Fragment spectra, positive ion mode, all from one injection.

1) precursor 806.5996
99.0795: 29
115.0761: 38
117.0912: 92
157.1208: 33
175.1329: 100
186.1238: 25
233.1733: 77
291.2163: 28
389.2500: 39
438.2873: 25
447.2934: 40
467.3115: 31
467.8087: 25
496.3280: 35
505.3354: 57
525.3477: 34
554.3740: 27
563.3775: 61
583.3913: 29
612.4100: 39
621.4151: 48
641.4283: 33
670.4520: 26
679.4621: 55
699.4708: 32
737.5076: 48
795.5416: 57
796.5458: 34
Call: Small ions: 117.0912 C6H13O2+, 115.0761 C6H11O2+. Elutes at 11.6 min.

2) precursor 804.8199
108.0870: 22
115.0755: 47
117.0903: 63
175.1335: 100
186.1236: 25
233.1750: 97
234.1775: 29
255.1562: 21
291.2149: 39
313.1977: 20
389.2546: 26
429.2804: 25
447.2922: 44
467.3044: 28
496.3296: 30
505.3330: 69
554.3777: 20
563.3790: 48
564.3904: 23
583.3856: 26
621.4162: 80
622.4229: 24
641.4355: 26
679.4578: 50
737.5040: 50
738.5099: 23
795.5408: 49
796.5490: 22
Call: Small ions: 115.0755 C6H11O2+. Elutes at 11.6 min.

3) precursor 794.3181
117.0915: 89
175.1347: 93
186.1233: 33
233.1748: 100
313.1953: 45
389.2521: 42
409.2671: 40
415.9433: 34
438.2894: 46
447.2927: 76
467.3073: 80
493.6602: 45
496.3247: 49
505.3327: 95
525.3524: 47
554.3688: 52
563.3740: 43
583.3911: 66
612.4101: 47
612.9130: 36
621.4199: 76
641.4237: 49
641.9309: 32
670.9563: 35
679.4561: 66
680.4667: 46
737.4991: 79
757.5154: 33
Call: Small ions: 117.0915 C6H13O2+. Elutes at 11.7 min.

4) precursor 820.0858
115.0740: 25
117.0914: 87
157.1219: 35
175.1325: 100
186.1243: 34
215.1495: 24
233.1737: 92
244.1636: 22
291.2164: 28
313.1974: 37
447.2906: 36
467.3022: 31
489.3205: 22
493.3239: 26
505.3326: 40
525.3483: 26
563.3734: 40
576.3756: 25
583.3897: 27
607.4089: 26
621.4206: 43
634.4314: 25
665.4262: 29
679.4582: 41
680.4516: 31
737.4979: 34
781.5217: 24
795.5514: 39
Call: Small ions: 117.0914 C6H13O2+. Elutes at 11.9 min.

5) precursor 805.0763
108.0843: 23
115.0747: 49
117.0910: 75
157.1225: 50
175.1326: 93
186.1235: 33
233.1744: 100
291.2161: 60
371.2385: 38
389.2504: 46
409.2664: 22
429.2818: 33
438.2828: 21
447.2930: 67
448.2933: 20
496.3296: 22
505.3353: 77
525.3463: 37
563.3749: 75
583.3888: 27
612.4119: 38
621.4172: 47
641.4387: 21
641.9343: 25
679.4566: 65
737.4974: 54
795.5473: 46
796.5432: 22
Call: Small ions: 157.1225 C9H17O2+, 117.0910 C6H13O2+. Elutes at 12.0 min.

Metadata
Sample origin: Mus musculus
Acquired on: impact
This injection: material: caecum tissue; method: C18 RP-UHPLC, Bruker Maxis Impact, positive ESI; health: healthy; extract: methanol-water (1:1)
Data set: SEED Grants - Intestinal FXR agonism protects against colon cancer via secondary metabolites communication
